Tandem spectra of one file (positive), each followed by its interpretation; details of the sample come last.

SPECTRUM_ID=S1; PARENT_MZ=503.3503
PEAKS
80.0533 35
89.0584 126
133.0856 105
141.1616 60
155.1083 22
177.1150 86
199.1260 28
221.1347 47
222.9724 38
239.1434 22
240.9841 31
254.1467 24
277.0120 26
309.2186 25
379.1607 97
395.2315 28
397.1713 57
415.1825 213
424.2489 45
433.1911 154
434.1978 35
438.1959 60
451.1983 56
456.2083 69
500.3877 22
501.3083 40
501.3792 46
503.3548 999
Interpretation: Low-mass fragments fit 133.0856 C6H13O3+. Often a marker: 133.0856 (polyethylene glycol unit); isomers are possible. Formula: undetermined. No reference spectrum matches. tR 6.0 min.

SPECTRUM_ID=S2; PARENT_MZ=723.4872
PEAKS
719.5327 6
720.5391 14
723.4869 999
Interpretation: Tentative composition C35H72NaO13+. Another ion of the same compound would help confirm this. tR 6.0 min.

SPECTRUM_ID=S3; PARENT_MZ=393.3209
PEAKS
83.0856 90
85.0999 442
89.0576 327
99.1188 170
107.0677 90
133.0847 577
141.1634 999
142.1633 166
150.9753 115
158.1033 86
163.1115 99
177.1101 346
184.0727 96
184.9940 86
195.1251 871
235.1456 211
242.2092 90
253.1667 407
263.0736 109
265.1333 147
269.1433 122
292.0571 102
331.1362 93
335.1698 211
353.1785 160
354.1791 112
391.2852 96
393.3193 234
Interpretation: Ion formula C21H45O6+; adduct and structure open. This scan alone may not settle the call. Much of the strong signal is not assigned to this ion. tR 6.1 min.

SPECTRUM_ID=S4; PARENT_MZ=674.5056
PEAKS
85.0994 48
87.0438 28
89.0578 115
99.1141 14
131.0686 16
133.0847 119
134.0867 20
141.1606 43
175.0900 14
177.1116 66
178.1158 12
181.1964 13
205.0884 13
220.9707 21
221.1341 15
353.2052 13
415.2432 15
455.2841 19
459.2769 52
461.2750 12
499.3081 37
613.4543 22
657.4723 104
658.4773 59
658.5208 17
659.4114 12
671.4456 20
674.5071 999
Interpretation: Tentative composition C33H72NO12+. tR 6.0 min.

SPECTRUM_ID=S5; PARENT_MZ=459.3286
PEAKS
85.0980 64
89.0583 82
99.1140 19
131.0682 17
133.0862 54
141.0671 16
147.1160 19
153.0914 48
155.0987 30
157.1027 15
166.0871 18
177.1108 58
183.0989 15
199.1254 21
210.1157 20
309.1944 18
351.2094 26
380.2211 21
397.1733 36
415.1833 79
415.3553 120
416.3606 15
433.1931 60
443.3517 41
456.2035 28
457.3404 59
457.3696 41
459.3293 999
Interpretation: Tentative composition C23H48NaO7+. Another ion of the same compound would help confirm this. tR 6.0 min.

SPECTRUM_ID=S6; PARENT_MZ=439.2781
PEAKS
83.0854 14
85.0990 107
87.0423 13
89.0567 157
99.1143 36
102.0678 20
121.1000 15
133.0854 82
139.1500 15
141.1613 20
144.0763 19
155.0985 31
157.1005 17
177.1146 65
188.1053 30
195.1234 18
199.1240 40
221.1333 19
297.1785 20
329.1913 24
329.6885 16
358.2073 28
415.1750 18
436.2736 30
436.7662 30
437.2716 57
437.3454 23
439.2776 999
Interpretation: Low-mass fragments fit 157.1005 C12H13+, 144.0763 C5H10N3O2+, 83.0854 C6H11+. Formula: undetermined. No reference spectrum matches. tR 6.0 min.

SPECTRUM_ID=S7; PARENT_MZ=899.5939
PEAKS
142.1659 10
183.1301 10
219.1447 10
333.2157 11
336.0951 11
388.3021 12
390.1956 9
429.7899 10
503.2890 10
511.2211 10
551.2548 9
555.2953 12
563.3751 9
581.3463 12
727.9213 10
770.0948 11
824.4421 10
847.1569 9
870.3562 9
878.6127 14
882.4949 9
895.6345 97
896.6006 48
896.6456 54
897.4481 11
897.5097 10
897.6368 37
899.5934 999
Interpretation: Tentative composition C43H88NaO17+. Another ion of the same compound would help confirm this. tR 6.0 min.

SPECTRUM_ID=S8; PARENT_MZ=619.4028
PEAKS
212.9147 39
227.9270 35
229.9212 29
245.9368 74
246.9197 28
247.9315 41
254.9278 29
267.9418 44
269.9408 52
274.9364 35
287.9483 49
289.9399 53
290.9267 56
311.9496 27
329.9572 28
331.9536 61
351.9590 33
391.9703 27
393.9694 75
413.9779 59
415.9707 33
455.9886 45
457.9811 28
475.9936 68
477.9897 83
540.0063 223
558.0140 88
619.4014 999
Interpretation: Tentative composition C30H60NaO11+. This scan alone may not settle the call. tR 6.1 min.

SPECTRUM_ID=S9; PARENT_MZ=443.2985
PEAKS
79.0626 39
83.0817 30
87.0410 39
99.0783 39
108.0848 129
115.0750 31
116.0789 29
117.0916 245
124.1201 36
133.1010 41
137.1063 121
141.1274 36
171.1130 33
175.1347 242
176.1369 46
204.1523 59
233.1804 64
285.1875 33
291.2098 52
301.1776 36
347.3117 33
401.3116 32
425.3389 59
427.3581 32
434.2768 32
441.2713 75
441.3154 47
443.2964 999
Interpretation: Low-mass fragments fit 141.1274 C9H17O+, 133.1010 C10H13+, 117.0916 C6H13O2+, 115.0750 C6H11O2+. Formula: undetermined. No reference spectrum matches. tR 6.1 min.

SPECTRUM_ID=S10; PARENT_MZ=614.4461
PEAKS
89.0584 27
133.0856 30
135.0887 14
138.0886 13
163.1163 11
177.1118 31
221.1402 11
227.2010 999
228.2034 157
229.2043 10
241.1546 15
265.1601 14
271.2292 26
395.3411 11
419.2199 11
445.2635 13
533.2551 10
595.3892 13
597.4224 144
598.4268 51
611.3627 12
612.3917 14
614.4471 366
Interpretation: Tentatively CCCCCCCCCCCC(=O)OCCOCCOCCOCCOCCOCCOCCOCCOCCO or a related isomer (C30H60O11, [M+NH4]+). Likely class: Fatty Acyls. Confidence 0.70. tR 6.1 min.
Candidates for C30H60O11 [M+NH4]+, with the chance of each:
- CCCCCCCCCCCC(=O)OCCOCCOCCOCCOCCOCCOCCOCCOCCO, p=0.70
- something else, p=0.30
Annotated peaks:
- 614.4471: C30H64NO11+ precursor
- 597.4224: C30H61O11+ (loss of NH3)
- 227.2010: C14H27O2+

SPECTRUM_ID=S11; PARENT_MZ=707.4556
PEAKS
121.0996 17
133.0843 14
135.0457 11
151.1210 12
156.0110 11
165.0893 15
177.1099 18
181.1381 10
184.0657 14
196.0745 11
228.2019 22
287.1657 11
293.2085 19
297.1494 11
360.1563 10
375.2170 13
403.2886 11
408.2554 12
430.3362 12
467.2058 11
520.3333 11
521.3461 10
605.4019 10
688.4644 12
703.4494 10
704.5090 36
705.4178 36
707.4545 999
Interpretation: Tentative composition C34H68NaO13+. This scan alone may not settle the call. tR 6.1 min.

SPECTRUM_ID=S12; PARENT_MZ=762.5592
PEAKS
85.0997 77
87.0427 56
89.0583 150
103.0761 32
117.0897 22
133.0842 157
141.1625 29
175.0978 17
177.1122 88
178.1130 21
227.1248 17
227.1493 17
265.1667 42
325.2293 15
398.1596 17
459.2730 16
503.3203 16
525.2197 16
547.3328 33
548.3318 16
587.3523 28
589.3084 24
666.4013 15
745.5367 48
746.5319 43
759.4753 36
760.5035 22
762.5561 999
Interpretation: Tentative composition C37H80NO14+. This scan alone may not settle the call. tR 6.0 min.

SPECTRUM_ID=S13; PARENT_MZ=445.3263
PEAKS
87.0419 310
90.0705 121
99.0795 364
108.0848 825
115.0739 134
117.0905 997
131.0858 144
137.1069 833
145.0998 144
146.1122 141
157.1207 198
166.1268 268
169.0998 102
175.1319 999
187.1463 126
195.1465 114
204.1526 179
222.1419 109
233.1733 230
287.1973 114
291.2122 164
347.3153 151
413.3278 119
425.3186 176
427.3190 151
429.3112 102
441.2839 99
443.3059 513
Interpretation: Precursor loses HF to 425.3186. Low-mass fragments fit 137.1069 C8H13N2+, 131.0858 C10H11+. Formula: undetermined. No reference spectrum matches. tR 6.2 min.

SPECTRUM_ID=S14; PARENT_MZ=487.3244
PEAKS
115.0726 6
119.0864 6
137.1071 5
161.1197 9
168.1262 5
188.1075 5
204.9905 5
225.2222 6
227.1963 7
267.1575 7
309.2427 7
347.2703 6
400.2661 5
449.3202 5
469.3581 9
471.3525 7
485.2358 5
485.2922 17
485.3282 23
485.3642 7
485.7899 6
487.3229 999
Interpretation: Tentative composition C24H48NaO8+. Another ion of the same compound would help confirm this. tR 6.1 min.

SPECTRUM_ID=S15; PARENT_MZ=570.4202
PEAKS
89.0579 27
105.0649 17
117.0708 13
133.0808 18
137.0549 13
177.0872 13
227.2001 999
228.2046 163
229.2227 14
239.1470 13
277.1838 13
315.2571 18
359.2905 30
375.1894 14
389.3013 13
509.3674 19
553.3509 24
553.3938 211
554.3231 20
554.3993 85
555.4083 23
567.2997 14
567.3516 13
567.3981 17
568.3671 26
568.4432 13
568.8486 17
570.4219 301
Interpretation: [M+NH4]+ of C28H56O10; probably CCCCCCCCCCCC(=O)OCCOCCOCCOCCOCCOCCOCCOCCO or a near isomer. Likely class: Fatty Acyls. This scan alone may not settle the call. Confidence 0.71. tR 6.1 min.
Candidates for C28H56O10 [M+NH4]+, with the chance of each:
- CCCCCCCCCCCC(=O)OCCOCCOCCOCCOCCOCCOCCOCCO, p=0.71
- something else, p=0.29
Annotated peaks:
- 570.4219: C28H60NO10+ precursor
- 553.3938: C28H57O10+ (loss of NH3)
- 227.2001: C14H27O2+

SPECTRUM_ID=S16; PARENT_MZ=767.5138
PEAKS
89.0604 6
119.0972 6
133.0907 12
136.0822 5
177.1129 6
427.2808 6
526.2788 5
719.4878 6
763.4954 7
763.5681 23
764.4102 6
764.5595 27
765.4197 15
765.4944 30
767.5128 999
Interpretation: Tentative composition C37H76NaO14+. Another ion of the same compound would help confirm this. tR 6.0 min.

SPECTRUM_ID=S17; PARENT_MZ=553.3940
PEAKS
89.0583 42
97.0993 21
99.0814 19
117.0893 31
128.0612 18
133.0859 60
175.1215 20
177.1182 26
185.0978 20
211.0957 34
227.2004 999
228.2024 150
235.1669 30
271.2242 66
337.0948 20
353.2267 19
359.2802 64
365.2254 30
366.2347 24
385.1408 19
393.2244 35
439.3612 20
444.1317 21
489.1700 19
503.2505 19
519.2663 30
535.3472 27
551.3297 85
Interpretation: Tentative composition C28H57O10+. Another ion of the same compound would help confirm this. Confidence 0.75. tR 6.1 min.
Annotated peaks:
- 359.2802: C20H39O5+
- 227.2004: C14H27O2+
- 133.0859: C6H13O3+

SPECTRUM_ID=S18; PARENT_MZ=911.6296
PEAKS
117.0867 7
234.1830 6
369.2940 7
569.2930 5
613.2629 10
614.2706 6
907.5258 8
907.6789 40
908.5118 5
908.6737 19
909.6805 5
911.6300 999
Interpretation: Ion formula C45H92NaO16+; adduct and structure open. Another ion of the same compound would help confirm this. tR 6.2 min.

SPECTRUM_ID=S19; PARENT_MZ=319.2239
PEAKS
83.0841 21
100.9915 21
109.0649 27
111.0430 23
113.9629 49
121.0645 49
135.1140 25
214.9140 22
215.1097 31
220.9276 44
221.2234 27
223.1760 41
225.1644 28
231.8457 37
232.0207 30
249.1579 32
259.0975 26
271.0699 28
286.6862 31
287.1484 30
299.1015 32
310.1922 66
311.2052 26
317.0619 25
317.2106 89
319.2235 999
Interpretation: Ion formula C18H32NaO3+; adduct and structure open. Another ion of the same compound would help confirm this. tR 6.2 min.
